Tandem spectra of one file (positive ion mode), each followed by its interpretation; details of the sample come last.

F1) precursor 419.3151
57.0696 | 613 = C4H9+
58.0749 | 41
65.0383 | 999 = C5H5+
71.0864 | 68 = C5H11+
80.0629 | 54
85.1024 | 146
93.0340 | 300 = C6H5O+
95.0839 | 220
121.0294 | 507
122.0298 | 190
149.0235 | 455 = C8H5O3+
150.0263 | 155
153.0715 | 108
155.0835 | 130
179.0817 | 244
204.0785 | 109 = C12H12O3+•
234.1315 | 60
267.1877 | 119
288.0596 | 56
297.1272 | 140
307.1206 | 59
321.2322 | 70
What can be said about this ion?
C26H43O4+; most likely C26H42O4 as [M+H]+. No structure assigned. Likely class: Benzene and substituted derivatives. This scan alone may not settle the call. RT = 24.1 min.
Candidates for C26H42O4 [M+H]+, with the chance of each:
  0.04 CC(C)CCCCCCCCOC(=O)c1ccccc1C(=O)OCCCCC(C)C
  0.04 Diisononyl phthalate, CC(C)CCCCCCOC(=O)c1ccccc1C(=O)OCCCCCCC(C)C
  0.04 Octyl decyl phthalate, CCCCCCCCCCOC(=O)c1ccccc1C(=O)OCCCCCCCC
  0.88 not listed

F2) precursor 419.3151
57.0334 | 148 = C3H5O+
57.0702 | 921 = C4H9+
71.0856 | 204 = C5H11+
81.0676 | 90
92.0472 | 100
93.0704 | 107 = C7H9+
121.0293 | 142
126.0982 | 209
149.0232 | 999 = C8H5O3+
150.0224 | 129
208.1103 | 105 = C12H16O3+•
225.0804 | 67
250.1583 | 188
252.1716 | 57
289.1050 | 58
293.2084 | 144
335.2558 | 150 = C21H35O3+ (C5H8O lost)
337.1993 | 42
348.2659 | 69
406.2512 | 65
Best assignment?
C26H43O4+; most likely C26H42O4 as [M+H]+. No structure assigned. Likely class: Benzene and substituted derivatives. RT = 24.1 min.
Candidates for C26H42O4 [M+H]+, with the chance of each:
  0.04 CC(C)CCCCCCCCOC(=O)c1ccccc1C(=O)OCCCCC(C)C
  0.04 Diisononyl phthalate, CC(C)CCCCCCOC(=O)c1ccccc1C(=O)OCCCCCCC(C)C
  0.04 Octyl decyl phthalate, CCCCCCCCCCOC(=O)c1ccccc1C(=O)OCCCCCCCC
  0.88 not listed

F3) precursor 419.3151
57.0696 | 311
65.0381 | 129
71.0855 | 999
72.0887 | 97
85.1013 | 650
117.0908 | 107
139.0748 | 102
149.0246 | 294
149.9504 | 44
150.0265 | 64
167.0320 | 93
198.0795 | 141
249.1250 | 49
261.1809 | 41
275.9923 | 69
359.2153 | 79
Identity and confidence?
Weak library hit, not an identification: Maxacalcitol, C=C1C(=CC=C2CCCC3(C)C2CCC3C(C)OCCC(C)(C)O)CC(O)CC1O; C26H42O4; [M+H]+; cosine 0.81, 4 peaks. Small ions: 85.1013 C6H13+, 71.0855 C5H11+, 65.0381 C5H5+, 57.0696 C4H9+. RT = 24.1 min

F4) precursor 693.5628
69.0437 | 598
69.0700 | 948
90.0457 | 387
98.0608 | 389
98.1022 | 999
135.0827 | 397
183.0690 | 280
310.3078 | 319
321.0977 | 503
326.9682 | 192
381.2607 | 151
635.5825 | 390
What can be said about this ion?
Small ions: 98.0608 C5H8NO+, 69.0700 C5H9+, 69.0437 C3H5N2+. RT = 24.0 min

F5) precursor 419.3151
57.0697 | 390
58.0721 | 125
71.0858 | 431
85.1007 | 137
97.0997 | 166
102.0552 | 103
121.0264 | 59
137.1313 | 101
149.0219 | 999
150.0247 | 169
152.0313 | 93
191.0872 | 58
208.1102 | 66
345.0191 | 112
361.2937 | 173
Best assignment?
Ion formula C26H43O4+; adduct and structure open. This scan alone may not settle the call. RT = 24.1 min

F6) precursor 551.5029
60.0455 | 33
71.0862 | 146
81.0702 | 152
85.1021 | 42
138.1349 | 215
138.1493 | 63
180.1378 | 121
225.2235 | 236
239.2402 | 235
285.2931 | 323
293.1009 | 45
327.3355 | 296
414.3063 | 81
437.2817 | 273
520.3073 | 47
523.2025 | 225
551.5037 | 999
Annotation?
Tentative composition C35H67O4+. This scan alone may not settle the call. RT = 24.1 min

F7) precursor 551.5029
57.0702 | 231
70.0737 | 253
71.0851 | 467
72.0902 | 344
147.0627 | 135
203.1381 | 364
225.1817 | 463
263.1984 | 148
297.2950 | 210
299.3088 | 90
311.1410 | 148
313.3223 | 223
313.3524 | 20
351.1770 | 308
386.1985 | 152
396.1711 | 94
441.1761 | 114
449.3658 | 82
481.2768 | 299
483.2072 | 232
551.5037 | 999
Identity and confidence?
Tentative composition C35H67O4+. This scan alone may not settle the call. Much of the strong signal is not assigned to this ion. RT = 24.0 min

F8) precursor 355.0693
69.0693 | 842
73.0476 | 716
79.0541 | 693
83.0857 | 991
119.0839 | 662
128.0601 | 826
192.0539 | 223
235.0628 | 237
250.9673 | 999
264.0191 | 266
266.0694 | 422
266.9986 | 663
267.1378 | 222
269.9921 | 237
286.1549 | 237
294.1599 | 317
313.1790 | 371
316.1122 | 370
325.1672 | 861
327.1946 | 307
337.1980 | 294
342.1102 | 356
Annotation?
Likely siloxane background ion. This scan alone may not settle the call. RT = 24.0 min

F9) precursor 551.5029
55.0543 | 809 = C4H7+
57.0703 | 999 = C4H9+
58.9949 | 275
69.0712 | 138
71.0857 | 316 = C5H11+
85.1010 | 329 = C6H13+
95.0862 | 242 = C7H11+
105.0672 | 166
133.1021 | 151
135.1160 | 444 = C10H15+
184.1181 | 285
245.1879 | 135
250.2535 | 194
282.2748 | 596
283.2614 | 108 = C18H35O2+
294.1247 | 212
297.1843 | 134
317.1402 | 270
393.2367 | 96
439.2244 | 208
448.1111 | 113
494.4687 | 477
Best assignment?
Tentative composition C35H67O4+. RT = 24.1 min

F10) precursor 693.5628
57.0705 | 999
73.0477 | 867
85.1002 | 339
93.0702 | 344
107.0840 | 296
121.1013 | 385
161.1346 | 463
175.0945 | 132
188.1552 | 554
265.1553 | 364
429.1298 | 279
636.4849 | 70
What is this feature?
Small ions: 121.1013 C9H13+, 93.0702 C7H9+, 85.1002 C6H13+, 57.0705 C4H9+. RT = 24.1 min

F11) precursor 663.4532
59.0494 | 70 = C3H7O+
59.0591 | 160
74.0584 | 85
121.0659 | 89
239.1782 | 62
383.1397 | 170 = C22H24O4P+
439.2052 | 242 = C26H32O4P+
440.2016 | 49
495.2663 | 999 = C30H40O4P+
551.3219 | 199
Best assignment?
Likely Tris(2,4-di-tert-butylphenyl)phosphate, CC(C)(C)c1ccc(OP(=O)(Oc2ccc(C(C)(C)C)cc2C(C)(C)C)Oc2ccc(C(C)(C)C)cc2C(C)(C)C)c(C(C)(C)C)c1 or a close isomer (C42H63O4P, [M+H]+). Likely class: Organic phosphoric acids and derivatives. RT = 24.1 min.
Candidates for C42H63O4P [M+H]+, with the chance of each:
  0.41 Tris(2,4-di-tert-butylphenyl)phosphate, CC(C)(C)c1ccc(OP(=O)(Oc2ccc(C(C)(C)C)cc2C(C)(C)C)Oc2ccc(C(C)(C)C)cc2C(C)(C)C)c(C(C)(C)C)c1
  0.03 tris(3,5-ditert-butylphenyl) phosphate, CC(C)(C)c1cc(OP(=O)(Oc2cc(C(C)(C)C)cc(C(C)(C)C)c2)Oc2cc(C(C)(C)C)cc(C(C)(C)C)c2)cc(C(C)(C)C)c1
  0.56 not listed

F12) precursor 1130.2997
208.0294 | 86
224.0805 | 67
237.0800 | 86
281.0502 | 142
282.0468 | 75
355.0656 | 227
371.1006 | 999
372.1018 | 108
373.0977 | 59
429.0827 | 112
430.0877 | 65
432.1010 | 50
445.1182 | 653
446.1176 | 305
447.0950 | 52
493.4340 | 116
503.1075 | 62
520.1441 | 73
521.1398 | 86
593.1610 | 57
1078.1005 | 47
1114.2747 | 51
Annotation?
Likely siloxane background ion. This scan alone may not settle the call. RT = 24.0 min

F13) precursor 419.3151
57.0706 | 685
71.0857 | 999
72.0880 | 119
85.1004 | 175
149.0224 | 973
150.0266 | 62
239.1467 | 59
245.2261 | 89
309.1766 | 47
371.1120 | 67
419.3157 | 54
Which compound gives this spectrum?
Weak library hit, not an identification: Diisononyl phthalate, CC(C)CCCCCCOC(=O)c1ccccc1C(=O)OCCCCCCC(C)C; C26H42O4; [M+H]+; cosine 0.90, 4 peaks. Candidate ion formulas, none certain: C26H43O4+ 0.85. Under C26H43O4+: main product ions: 245.2261 C18H29+, 149.0224 C8H5O3+, 85.1004 C6H13+, 71.0857 C5H11+, 57.0706 C4H9+. RT = 24.1 min

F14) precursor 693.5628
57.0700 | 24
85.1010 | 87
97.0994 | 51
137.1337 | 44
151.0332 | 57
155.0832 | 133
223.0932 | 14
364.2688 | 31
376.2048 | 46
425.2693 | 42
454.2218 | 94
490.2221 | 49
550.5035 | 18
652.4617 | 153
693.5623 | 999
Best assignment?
Small ions: 85.1010 C6H13+, 57.0700 C4H9+. RT = 24.1 min

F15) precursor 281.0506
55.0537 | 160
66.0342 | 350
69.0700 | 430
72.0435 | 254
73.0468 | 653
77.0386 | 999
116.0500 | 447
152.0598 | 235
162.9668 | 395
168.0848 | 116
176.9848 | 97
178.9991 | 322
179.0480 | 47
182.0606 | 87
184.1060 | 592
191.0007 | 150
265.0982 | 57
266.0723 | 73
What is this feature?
Likely siloxane background ion. This scan alone may not settle the call. RT = 24.0 min

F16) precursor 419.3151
57.0701 | 336 = C4H9+
58.0733 | 150
58.9928 | 71
65.0387 | 501 = C5H5+
66.0415 | 352
71.0854 | 762 = C5H11+
73.0107 | 355
93.0572 | 42
119.0850 | 113 = C9H11+
121.0264 | 413
149.0235 | 999 = C8H5O3+
150.0282 | 219
221.0635 | 176
228.1773 | 55
250.1509 | 92
345.1949 | 207
363.2885 | 48 = C23H39O3+ (C3H4O lost)
What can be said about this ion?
C26H43O4+; most likely C26H42O4 as [M+H]+. No structure assigned. Likely class: Benzene and substituted derivatives. This scan alone may not settle the call. RT = 24.0 min.
Candidates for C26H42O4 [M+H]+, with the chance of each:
  0.04 CC(C)CCCCCCCCOC(=O)c1ccccc1C(=O)OCCCCC(C)C
  0.04 Diisononyl phthalate, CC(C)CCCCCCOC(=O)c1ccccc1C(=O)OCCCCCCC(C)C
  0.04 Octyl decyl phthalate, CCCCCCCCCCOC(=O)c1ccccc1C(=O)OCCCCCCCC
  0.88 not listed

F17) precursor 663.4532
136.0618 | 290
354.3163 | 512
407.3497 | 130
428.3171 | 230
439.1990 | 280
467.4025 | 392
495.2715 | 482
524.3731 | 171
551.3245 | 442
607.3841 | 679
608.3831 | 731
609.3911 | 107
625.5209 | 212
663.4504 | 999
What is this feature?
C42H64O4P+; most likely C42H63O4P as [M+H]+. No structure assigned. RT = 24.1 min

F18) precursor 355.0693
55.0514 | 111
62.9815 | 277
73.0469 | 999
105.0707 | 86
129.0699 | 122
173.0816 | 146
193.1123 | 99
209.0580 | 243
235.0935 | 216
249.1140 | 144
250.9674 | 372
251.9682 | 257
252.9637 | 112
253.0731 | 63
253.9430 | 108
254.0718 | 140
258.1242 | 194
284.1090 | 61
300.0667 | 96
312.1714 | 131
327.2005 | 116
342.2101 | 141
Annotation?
Likely siloxane background ion. This scan alone may not settle the call. RT = 24.1 min

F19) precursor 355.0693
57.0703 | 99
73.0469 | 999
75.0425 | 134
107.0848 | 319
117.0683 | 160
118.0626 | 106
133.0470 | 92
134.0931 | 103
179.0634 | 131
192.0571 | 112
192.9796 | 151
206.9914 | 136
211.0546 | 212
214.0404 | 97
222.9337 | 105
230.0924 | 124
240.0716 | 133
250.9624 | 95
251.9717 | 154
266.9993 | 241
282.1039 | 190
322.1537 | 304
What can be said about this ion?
Likely siloxane background ion. This scan alone may not settle the call. RT = 24.1 min

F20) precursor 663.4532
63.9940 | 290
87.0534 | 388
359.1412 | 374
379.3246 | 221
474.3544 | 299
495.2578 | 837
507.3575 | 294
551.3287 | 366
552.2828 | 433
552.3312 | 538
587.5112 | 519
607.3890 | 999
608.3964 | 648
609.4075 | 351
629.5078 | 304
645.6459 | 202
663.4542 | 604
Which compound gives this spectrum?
C42H64O4P+; most likely C42H63O4P as [M+H]+. No structure assigned. RT = 24.0 min

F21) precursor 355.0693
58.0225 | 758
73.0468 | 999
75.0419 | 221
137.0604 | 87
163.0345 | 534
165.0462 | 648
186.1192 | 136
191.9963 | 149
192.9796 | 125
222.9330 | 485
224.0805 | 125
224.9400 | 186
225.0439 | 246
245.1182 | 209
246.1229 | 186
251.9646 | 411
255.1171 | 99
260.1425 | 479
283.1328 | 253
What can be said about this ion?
Likely siloxane background ion. This scan alone may not settle the call. RT = 24.0 min

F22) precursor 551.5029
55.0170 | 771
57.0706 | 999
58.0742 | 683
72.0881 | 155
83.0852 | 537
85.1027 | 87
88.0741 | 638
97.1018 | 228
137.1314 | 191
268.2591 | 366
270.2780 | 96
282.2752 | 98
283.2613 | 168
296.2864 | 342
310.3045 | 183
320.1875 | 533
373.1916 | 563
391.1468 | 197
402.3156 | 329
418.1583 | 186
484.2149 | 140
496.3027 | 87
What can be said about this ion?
Tentative composition C35H67O4+. This scan alone may not settle the call. RT = 24.0 min

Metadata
Listed for the study as a whole: Tolypocladium inflatum, Tolypocladium geodes, Tolypocladium cylindrosporum, Tolypocladium tundrense
Mass spectrometer: 6545 Q-TOF LC/MS
Preparation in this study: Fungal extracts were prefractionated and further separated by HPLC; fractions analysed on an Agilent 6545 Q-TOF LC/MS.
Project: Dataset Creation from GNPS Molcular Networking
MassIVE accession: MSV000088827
